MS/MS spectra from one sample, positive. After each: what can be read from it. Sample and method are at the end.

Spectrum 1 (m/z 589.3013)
464.2182 100 "C26H30N3O5+"
465.2238 77 "C28H33O6+"
466.2320 57 "C26H32N3O5+"
348.2066 44 "C22H26N3O+"
299.1380 43 "C17H19N2O3+"
346.1909 39 "C22H24N3O+"
589.3013 34 "C33H41N4O6+ (precursor)"
406.2119 28 "C24H28N3O3+"
333.1827 21
421.2356 18
392.1964 15 "C23H26N3O3+"
343.1648 14 "C19H23N2O4+"
349.2100 12
347.1942 11
What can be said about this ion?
Ion C33H41N4O6+, likely [M+H]+ of C33H40N4O6; structure open. Likely class: Tetrapyrroles and derivatives. Eluted at 3.8 min.
Ranked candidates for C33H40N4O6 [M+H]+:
  CC=C1C(=CC2=NC(=Cc3[nH]c(CC4NC(=O)C(CC)=C4C)c(C)c3CCC(=O)O)C(CCC(=O)O)=C2C)NC(=O)C1C (in silico), p=13%
  none of these, p=87%

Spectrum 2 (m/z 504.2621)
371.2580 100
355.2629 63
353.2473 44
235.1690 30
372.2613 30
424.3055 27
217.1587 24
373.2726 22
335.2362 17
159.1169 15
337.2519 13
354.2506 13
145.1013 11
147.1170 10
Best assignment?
Composition C24H42NO8S+; not identified further. A better scan would help confirm this. Eluted at 3.7 min.

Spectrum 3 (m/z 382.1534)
250.1117 100 "C11H16N5S+ (*n1cnc2c(NCC=C(C)C)nc(SC)nc21)"
182.0497 65 "C6H8N5S+"
382.1542 39 "C16H24N5O4S+ (precursor)"
194.0497 30 "C7H8N5S+"
251.1145 14
301.1804 7
283.1689 5
347.1871 5
319.1904 4
183.0534 4
273.1844 4
252.1074 4
107.0855 4
95.0854 3
Identity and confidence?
Likely CSc1nc(NCC=C(C)C)c2ncn(C3OC(CO)C(O)C3O)c2n1 (C16H23N5O4S, [M+H]+). Likely class: Purine nucleosides. Eluted at 3.7 min.
Ranked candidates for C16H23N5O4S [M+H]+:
  CSc1nc(NCC=C(C)C)c2ncn(C3OC(CO)C(O)C3O)c2n1, p=73%
  none of these, p=27%

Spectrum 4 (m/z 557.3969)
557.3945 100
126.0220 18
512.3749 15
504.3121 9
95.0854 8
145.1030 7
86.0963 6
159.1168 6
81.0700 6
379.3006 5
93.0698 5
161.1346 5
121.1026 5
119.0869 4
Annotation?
Neutral losses: CH3NO to 512.3749. Small ions: 159.1168 C12H15+, 95.0854 C7H11+, 93.0698 C7H9+, 86.0963 C5H12N+, 81.0700 C6H9+. Commonly read as 86.0963 (leucine or isoleucine immonium), though other structures fit. Eluted at 3.8 min.

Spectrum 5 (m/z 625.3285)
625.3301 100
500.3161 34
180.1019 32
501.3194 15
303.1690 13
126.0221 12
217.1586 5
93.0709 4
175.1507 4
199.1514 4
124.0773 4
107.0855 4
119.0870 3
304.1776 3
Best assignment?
Small ions: 107.0855 C8H11+, 93.0709 C7H9+. Eluted at 3.7 min.

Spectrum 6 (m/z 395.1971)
271.1197 100 "C16H17NO3+•"
272.1267 83 "C16H18NO3+"
395.1966 45 "C23H27N2O4+ (precursor)"
124.0758 16 "C7H10NO+"
273.1305 13
226.1223 8 "C15H16NO+"
120.0809 7 "C8H10N+"
212.1068 6 "C14H14NO+"
270.1117 5 "C16H16NO3+"
109.1012 5 "C8H13+"
81.0699 4 "C6H9+"
95.0855 4 "C7H11+"
133.1012 4
198.0916 4
What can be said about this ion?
Best ion formula, uncertain: C23H27N2O4+. Eluted at 3.7 min.

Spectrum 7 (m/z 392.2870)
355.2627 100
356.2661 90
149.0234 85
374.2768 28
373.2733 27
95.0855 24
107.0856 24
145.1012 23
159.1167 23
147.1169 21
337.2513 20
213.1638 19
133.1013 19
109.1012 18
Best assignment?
Composition C24H39O4+; not identified further. Likely class: Steroids and steroid derivatives. What was isolated is the M+1 isotope of that ion. Eluted at 3.7 min.

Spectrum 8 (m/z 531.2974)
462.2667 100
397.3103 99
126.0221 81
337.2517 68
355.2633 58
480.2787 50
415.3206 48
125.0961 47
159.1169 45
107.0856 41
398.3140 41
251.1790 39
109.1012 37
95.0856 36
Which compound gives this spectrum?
Neutral losses: C6H8O6 to 355.2633. Small ions: 159.1169 C12H15+, 109.1012 C8H13+, 107.0856 C8H11+, 95.0856 C7H11+. Eluted at 3.7 min.

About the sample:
Source: Mus musculus
Mass spectrometer: Q-Exactive
Preparation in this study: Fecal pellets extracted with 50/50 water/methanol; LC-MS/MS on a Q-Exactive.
Latitude and longitude as deposited: 32.84 N, 117.26 W
Medium: high-fat diet
Dose: 4 weeks
Time: collection 6
Cage: 10
Extract: 50/50 water/methanol
Setting: In chamber
Material: feces
Treatment: intermittent hypoxia (IHH)
Genotype: LDLR knockout
Title: Mouse Fecal Metabolites
Repository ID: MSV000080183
